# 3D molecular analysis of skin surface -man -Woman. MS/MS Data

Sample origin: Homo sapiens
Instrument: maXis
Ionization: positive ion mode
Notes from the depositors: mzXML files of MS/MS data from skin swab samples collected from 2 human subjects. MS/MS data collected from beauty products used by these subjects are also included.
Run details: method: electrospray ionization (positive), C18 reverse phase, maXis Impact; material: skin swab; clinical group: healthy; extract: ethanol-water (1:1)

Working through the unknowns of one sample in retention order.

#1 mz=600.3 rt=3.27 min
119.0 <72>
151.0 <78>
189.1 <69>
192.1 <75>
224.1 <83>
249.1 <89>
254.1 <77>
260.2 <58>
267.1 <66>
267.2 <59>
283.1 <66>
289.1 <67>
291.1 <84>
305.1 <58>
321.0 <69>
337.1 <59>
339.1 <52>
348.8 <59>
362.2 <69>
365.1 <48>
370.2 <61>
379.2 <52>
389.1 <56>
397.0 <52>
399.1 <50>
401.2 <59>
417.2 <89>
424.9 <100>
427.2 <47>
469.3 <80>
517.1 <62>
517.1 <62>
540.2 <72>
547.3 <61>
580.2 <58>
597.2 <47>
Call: Tentative composition C28H42NO13+. Confidence 0.56.

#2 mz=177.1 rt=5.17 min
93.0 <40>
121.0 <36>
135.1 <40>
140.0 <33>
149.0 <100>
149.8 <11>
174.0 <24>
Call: Tentative composition C10H9O3+.

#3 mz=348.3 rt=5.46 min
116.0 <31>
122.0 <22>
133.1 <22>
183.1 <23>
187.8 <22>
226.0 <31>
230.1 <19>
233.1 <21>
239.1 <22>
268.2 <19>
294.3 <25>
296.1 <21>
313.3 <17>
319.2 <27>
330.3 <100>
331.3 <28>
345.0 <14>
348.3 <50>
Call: Tentative composition C19H42NO4+. This ion alone may not settle the call.

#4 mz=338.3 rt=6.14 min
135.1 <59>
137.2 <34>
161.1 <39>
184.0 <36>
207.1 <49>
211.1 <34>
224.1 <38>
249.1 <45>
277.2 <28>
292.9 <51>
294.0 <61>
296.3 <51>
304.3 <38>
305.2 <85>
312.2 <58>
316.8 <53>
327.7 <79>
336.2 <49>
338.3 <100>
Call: Tentative composition C19H41NNaO2+. This ion alone may not settle the call.

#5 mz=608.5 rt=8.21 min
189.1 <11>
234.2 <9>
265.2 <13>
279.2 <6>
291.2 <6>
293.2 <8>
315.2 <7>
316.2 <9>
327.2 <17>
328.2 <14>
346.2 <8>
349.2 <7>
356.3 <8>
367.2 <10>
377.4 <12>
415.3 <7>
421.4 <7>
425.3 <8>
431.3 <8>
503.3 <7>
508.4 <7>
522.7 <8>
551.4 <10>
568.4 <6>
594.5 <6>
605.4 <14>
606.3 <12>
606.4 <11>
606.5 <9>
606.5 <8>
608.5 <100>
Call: Tentative composition C34H67NNaO6+. This ion alone may not settle the call.
